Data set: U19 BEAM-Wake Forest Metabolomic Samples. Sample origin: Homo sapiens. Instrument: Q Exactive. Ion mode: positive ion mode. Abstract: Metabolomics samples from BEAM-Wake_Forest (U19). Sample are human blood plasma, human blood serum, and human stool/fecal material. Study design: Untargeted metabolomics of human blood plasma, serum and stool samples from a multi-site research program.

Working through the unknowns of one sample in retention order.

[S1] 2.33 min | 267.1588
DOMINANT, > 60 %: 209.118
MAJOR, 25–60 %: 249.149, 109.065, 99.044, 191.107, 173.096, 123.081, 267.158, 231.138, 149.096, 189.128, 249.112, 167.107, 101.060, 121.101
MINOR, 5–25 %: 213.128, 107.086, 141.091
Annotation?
Losses from the precursor: H2O to 249.149, 2 H2O to 231.138, 3 H2O to 213.128. Low-mass fragments fit 149.096 C10H13O+, 141.091 C8H13O2+, 123.081 C8H11O+, 109.065 C7H9O+, 107.086 C8H11+, 101.060 C5H9O2+, 99.044 C5H7O2+.

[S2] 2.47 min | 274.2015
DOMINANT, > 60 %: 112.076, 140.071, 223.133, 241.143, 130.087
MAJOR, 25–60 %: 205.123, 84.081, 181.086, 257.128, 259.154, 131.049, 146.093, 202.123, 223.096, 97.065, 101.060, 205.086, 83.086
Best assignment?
Tentative composition C14H28NO4+. This scan alone may not settle the call.
Fragment ions: 140.071: C7H10NO2+; 131.049: C9H7O+; 130.087: C6H12NO2+; 112.076: C6H10NO+; 101.060: C5H9O2+; 97.065: C6H9O+; 84.081: C5H10N+; 83.086: C6H11+

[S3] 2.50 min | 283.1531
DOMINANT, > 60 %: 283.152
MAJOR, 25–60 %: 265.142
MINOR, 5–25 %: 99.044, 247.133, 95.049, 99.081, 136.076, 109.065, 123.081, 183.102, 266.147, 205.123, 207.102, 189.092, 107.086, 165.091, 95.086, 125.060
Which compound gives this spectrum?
Losses from the precursor: H2O to 265.142, 2 H2O to 247.133. Low-mass fragments fit 165.091 C10H13O2+, 136.076 C8H10NO+, 125.060 C7H9O2+, 123.081 C8H11O+, 109.065 C7H9O+, 107.086 C8H11+, 99.081 C6H11O+, 99.044 C5H7O2+, 95.086 C7H11+, 95.049 C6H7O+. Commonly read as 136.076 (tyrosine immonium), though other structures fit.

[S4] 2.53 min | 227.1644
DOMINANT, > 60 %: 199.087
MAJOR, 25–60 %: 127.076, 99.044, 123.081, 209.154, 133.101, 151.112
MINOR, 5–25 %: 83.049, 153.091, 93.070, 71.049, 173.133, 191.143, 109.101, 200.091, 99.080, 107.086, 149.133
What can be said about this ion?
Ion C13H23O3+, likely [M+H]+ of C13H22O3; structure open.
Fragment ions: 209.154: C13H21O2+; 191.143: C13H19O+; 173.133: C13H17+; 153.091: C9H13O2+; 151.112: C10H15O+; 149.133: C11H17+; 133.101: C10H13+; 127.076: C7H11O2+; 123.081: C8H11O+; 109.101: C8H13+; 107.086: C8H11+; 99.080: C6H11O+; 99.044: C5H7O2+; 93.070: C7H9+; 83.049: C5H7O+; 71.049: C4H7O+

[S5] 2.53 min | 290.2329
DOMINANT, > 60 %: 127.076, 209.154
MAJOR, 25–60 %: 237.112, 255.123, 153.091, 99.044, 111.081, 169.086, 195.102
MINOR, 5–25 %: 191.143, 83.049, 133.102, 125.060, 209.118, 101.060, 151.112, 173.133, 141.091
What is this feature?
Tentative composition C15H32NO4+.
Fragment ions: 209.154: C13H21O2+; 191.143: C13H19O+; 173.133: C13H17+; 153.091: C9H13O2+; 151.112: C10H15O+; 141.091: C8H13O2+; 133.102: C10H13+; 127.076: C7H11O2+; 125.060: C7H9O2+; 111.081: C7H11O+; 101.060: C5H9O2+; 99.044: C5H7O2+; 83.049: C5H7O+

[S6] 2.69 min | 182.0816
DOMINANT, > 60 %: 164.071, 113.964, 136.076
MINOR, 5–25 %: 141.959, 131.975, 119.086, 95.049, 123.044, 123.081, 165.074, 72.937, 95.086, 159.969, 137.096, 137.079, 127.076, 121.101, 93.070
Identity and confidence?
Ion C9H12NO3+, likely [M+H]+ of C9H11NO3; structure open.
Fragment ions: 164.071: C9H10NO2+; 136.076: C8H10NO+; 127.076: C7H11O2+; 123.081: C8H11O+; 123.044: C7H7O2+; 95.086: C7H11+; 95.049: C6H7O+; 93.070: C7H9+

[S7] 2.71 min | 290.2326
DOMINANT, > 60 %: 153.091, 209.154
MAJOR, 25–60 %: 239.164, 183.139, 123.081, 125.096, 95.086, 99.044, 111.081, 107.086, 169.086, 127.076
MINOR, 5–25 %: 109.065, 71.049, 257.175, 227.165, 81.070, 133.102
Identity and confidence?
Ion C15H32NO4+, likely [M+NH4]+ of C15H28O4; structure open.
Fragment ions: 227.165: C13H23O3+; 209.154: C13H21O2+; 153.091: C9H13O2+; 133.102: C10H13+; 127.076: C7H11O2+; 125.096: C8H13O+; 123.081: C8H11O+; 111.081: C7H11O+; 109.065: C7H9O+; 107.086: C8H11+; 99.044: C5H7O2+; 95.086: C7H11+; 81.070: C6H9+; 71.049: C4H7O+

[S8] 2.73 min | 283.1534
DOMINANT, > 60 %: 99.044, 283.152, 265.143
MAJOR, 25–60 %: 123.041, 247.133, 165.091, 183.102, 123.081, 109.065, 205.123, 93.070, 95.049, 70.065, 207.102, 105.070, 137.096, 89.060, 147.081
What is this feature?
Losses from the precursor: H2O to 265.143, 2 H2O to 247.133, C6H10O4 to 137.096. Low-mass fragments fit 165.091 C10H13O2+, 137.096 C9H13O+, 123.081 C8H11O+, 109.065 C7H9O+, 105.070 C8H9+, 99.044 C5H7O2+, 95.049 C6H7O+, 93.070 C7H9+, 89.060 C4H9O2+, 70.065 C4H8N+. Commonly read as 89.060 (polyethylene glycol unit), 70.065 (proline immonium), though other structures fit.

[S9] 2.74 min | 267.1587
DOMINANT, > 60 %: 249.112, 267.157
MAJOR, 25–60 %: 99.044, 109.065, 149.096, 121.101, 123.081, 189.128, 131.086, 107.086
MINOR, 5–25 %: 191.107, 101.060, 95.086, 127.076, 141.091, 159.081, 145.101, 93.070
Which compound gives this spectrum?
Low-mass fragments fit 149.096 C10H13O+, 145.101 C11H13+, 141.091 C8H13O2+, 131.086 C10H11+, 127.076 C7H11O2+, 123.081 C8H11O+, 109.065 C7H9O+, 107.086 C8H11+, 101.060 C5H9O2+, 99.044 C5H7O2+, 95.086 C7H11+, 93.070 C7H9+.

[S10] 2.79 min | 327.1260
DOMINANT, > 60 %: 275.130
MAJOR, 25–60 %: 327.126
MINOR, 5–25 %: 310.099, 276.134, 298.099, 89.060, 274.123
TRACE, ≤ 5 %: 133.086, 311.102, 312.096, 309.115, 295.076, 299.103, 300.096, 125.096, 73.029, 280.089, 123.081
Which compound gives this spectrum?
Ion C19H20ClN2O+, likely [M+H]+ of C19H19ClN2O; structure open.

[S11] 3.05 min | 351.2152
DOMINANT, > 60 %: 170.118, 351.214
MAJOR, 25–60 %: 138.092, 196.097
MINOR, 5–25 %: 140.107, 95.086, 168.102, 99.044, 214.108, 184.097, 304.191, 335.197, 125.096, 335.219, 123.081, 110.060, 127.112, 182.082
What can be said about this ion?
Low-mass fragments fit 170.118 C9H16NO2+, 140.107 C8H14NO+, 138.092 C8H12NO+, 127.112 C8H15O+, 125.096 C8H13O+, 123.081 C8H11O+, 110.060 C6H8NO+, 99.044 C5H7O2+, 95.086 C7H11+.

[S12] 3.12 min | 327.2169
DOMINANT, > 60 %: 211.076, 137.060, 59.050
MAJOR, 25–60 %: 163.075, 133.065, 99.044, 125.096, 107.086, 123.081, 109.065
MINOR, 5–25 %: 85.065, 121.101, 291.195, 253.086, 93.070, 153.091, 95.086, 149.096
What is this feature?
Ion C18H31O5+, likely [M+H]+ of C18H30O5; structure open.
Fragment ions: 291.195: C18H27O3+; 163.075: C10H11O2+; 153.091: C9H13O2+; 149.096: C10H13O+; 137.060: C8H9O2+; 133.065: C9H9O+; 125.096: C8H13O+; 123.081: C8H11O+; 109.065: C7H9O+; 107.086: C8H11+; 99.044: C5H7O2+; 95.086: C7H11+; 93.070: C7H9+; 85.065: C5H9O+; 59.050: C3H7O+

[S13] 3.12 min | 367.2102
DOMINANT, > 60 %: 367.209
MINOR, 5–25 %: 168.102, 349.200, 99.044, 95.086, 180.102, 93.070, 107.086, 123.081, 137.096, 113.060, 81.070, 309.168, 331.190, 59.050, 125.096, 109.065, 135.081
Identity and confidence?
Losses from the precursor: H2O to 349.200, 2 H2O to 331.190. Low-mass fragments fit 137.096 C9H13O+, 135.081 C9H11O+, 125.096 C8H13O+, 123.081 C8H11O+, 113.060 C6H9O2+, 109.065 C7H9O+, 107.086 C8H11+, 99.044 C5H7O2+, 95.086 C7H11+, 93.070 C7H9+, 81.070 C6H9+, 59.050 C3H7O+.

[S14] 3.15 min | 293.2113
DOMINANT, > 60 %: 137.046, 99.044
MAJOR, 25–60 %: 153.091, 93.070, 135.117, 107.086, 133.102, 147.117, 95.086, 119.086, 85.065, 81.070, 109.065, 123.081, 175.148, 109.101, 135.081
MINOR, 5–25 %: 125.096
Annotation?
Ion C18H29O3+, likely [M+H]+ of C18H28O3; structure open.
Fragment ions: 175.148: C13H19+; 153.091: C9H13O2+; 147.117: C11H15+; 135.117: C10H15+; 135.081: C9H11O+; 133.102: C10H13+; 125.096: C8H13O+; 123.081: C8H11O+; 119.086: C9H11+; 109.101: C8H13+; 109.065: C7H9O+; 107.086: C8H11+; 99.044: C5H7O2+; 95.086: C7H11+; 93.070: C7H9+; 85.065: C5H9O+; 81.070: C6H9+

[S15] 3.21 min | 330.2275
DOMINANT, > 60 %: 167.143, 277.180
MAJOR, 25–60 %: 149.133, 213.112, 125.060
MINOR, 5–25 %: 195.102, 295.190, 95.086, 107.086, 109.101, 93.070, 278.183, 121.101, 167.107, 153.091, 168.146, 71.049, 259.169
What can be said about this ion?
Ion C17H32NO5+, likely [M+NH4]+ of C17H28O5; structure open.
Fragment ions: 295.190: C17H27O4+; 277.180: C17H25O3+; 259.169: C17H23O2+; 213.112: C11H17O4+; 167.143: C11H19O+; 167.107: C10H15O2+; 153.091: C9H13O2+; 149.133: C11H17+; 125.060: C7H9O2+; 109.101: C8H13+; 107.086: C8H11+; 95.086: C7H11+; 93.070: C7H9+; 71.049: C4H7O+

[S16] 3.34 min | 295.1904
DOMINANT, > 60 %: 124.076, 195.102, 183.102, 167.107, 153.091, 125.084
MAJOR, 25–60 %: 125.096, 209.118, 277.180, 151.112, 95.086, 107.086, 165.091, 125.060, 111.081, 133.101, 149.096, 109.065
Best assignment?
Tentative composition C17H27O4+.
Fragment ions: 277.180: C17H25O3+; 209.118: C12H17O3+; 195.102: C11H15O3+; 183.102: C10H15O3+; 167.107: C10H15O2+; 165.091: C10H13O2+; 153.091: C9H13O2+; 151.112: C10H15O+; 149.096: C10H13O+; 133.101: C10H13+; 125.096: C8H13O+; 125.060: C7H9O2+; 111.081: C7H11O+; 109.065: C7H9O+; 107.086: C8H11+; 95.086: C7H11+

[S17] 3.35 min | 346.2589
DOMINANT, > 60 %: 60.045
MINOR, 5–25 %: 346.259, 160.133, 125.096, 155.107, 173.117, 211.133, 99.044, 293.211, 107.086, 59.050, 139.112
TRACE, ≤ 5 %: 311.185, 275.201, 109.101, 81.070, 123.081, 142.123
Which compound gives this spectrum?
Tentative composition C18H36NO5+. This scan alone may not settle the call.
Fragment ions: 346.259: C18H36NO5+ (precursor); 293.211: C18H29O3+; 275.201: C18H27O2+; 173.117: C9H17O3+; 160.133: C8H18NO2+; 155.107: C9H15O2+; 139.112: C9H15O+; 125.096: C8H13O+; 123.081: C8H11O+; 109.101: C8H13+; 107.086: C8H11+; 99.044: C5H7O2+; 81.070: C6H9+; 59.050: C3H7O+

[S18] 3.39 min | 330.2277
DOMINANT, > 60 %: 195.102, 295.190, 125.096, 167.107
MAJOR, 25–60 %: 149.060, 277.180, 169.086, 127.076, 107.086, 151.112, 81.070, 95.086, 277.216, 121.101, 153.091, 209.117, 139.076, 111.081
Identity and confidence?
Tentative composition C17H32NO5+.
Fragment ions: 295.190: C17H27O4+; 277.180: C17H25O3+; 169.086: C9H13O3+; 167.107: C10H15O2+; 153.091: C9H13O2+; 151.112: C10H15O+; 149.060: C9H9O2+; 139.076: C8H11O2+; 127.076: C7H11O2+; 125.096: C8H13O+; 111.081: C7H11O+; 107.086: C8H11+; 95.086: C7H11+; 81.070: C6H9+

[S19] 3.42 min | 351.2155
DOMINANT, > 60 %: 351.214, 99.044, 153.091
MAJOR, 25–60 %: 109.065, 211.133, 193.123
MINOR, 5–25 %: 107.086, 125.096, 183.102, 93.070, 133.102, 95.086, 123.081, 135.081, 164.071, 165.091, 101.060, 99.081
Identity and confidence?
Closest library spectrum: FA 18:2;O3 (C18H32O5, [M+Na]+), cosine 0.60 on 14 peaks; too weak to name it. Low-mass fragments fit 135.081 C9H11O+, 133.102 C10H13+, 125.096 C8H13O+, 123.081 C8H11O+, 109.065 C7H9O+, 107.086 C8H11+, 101.060 C5H9O2+, 99.081 C6H11O+, 99.044 C5H7O2+, 95.086 C7H11+, 93.070 C7H9+.

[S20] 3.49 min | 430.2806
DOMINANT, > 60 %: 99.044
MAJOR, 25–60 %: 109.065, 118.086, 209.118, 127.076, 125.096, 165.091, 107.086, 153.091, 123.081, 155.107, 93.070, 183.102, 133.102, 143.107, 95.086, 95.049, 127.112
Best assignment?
Ion formula C22H40NO7+; adduct and structure open. This scan alone may not settle the call.
Fragment ions: 209.118: C12H17O3+; 183.102: C10H15O3+; 165.091: C10H13O2+; 155.107: C9H15O2+; 153.091: C9H13O2+; 143.107: C8H15O2+; 133.102: C10H13+; 127.112: C8H15O+; 127.076: C7H11O2+; 125.096: C8H13O+; 123.081: C8H11O+; 109.065: C7H9O+; 107.086: C8H11+; 99.044: C5H7O2+; 95.086: C7H11+; 95.049: C6H7O+; 93.070: C7H9+

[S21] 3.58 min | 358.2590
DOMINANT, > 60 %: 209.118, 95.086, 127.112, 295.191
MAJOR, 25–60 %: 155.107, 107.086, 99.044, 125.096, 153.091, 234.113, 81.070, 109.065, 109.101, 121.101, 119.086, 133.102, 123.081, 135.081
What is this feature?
Ion C19H36NO5+, likely [M+NH4]+ of C19H32O5; structure open. This scan alone may not settle the call.
Fragment ions: 295.191: C17H27O4+; 155.107: C9H15O2+; 153.091: C9H13O2+; 135.081: C9H11O+; 133.102: C10H13+; 127.112: C8H15O+; 125.096: C8H13O+; 123.081: C8H11O+; 119.086: C9H11+; 109.101: C8H13+; 109.065: C7H9O+; 107.086: C8H11+; 99.044: C5H7O2+; 95.086: C7H11+; 81.070: C6H9+

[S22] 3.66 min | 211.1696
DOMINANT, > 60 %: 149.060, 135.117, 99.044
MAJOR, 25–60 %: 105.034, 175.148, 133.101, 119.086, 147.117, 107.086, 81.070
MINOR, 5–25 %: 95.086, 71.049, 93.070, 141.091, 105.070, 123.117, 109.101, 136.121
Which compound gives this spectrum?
Ion C13H23O2+, likely [M+H]+ of C13H22O2; structure open.
Fragment ions: 175.148: C13H19+; 147.117: C11H15+; 141.091: C8H13O2+; 135.117: C10H15+; 133.101: C10H13+; 123.117: C9H15+; 109.101: C8H13+; 107.086: C8H11+; 105.070: C8H9+; 99.044: C5H7O2+; 95.086: C7H11+; 93.070: C7H9+; 81.070: C6H9+; 71.049: C4H7O+

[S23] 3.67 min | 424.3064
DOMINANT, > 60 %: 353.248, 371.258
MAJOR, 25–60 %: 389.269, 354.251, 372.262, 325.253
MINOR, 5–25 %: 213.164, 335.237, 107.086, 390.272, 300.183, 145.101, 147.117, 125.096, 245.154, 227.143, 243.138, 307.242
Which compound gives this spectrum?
[M+NH4]+ of C24H38O5; best candidate, uncertain: 3-alpha-7-beta-12-keto, CC(CCC(=O)O)C1CCC2C3C(O)CC4CC(O)CCC4(C)C3CC(=O)C12C. Likely class: Steroids and steroid derivatives.
Candidates for C24H38O5 [M+NH4]+, with the chance of each: 3-alpha-7-beta-12-keto, CC(CCC(=O)O)C1CCC2C3C(O)CC4CC(O)CCC4(C)C3CC(=O)C12C 0.59; 3alpha,12beta-Dihydroxy-11-oxo-5beta-cholan-24-oic Acid, CC(CCC(=O)O)C1CCC2C3CCC4CC(O)CCC4(C)C3C(=O)C(O)C12C 0.09; CC(CCC(=O)O)C1CCC2C(CC=O)C(C3(C)CCC(O)CC3=O)CCC12C 0.04; CC(CCC(=O)O)C1CC(=O)C2C3CCC4CC(O)CCC4(C)C3CC(O)C12C 0.04; 3alpha,9alpha-Dihydroxy-11-oxo-5beta-cholan-24-oic Acid, CC(CCC(=O)O)C1CCC2C3CCC4CC(O)CCC4(C)C3(O)C(=O)CC12C 0.04; something else 0.20
Fragment ions: 389.269: C24H37O4+; 371.258: C24H35O3+; 353.248: C24H33O2+; 335.237: C24H31O+; 325.253: C23H33O+; 307.242: C23H31+; 227.143: C16H19O+; 213.164: C16H21+; 147.117: C11H15+; 145.101: C11H13+; 125.096: C8H13O+; 107.086: C8H11+

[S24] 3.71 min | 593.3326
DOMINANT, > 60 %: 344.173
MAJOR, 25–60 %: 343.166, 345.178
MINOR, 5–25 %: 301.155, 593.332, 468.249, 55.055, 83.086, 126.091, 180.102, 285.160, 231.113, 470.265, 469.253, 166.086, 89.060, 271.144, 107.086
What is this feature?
Tentative composition C33H45N4O6+.
Candidates for C33H44N4O6 [M+H]+, with the chance of each: CCC1=C(C)C(Cc2[nH]c(C=C3N=C(CC4NC(=O)C(C)C4CC)C(C)=C3CCC(=O)O)c(CCC(=O)O)c2C)NC1=O (in silico) 0.16; something else 0.84
Fragment ions: 593.332: C33H45N4O6+ (precursor); 470.265: C26H36N3O5+; 468.249: C26H34N3O5+; 344.173: C19H24N2O4+•; 343.166: C19H23N2O4+; 301.155: C17H21N2O3+; 285.160: C17H21N2O2+; 271.144: C16H19N2O2+; 231.113: C13H15N2O2+; 180.102: C10H14NO2+; 166.086: C9H12NO2+; 126.091: C7H12NO+; 107.086: C8H11+; 83.086: C6H11+; 55.055: C4H7+

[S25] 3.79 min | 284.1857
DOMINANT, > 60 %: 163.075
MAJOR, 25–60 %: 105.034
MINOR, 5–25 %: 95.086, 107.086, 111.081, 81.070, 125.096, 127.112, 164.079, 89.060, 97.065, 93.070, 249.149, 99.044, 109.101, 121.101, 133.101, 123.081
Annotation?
Ion C15H26NO4+, likely [M+NH4]+ of C15H22O4; structure open. Some main peaks are unassigned, so the spectrum may be mixed.
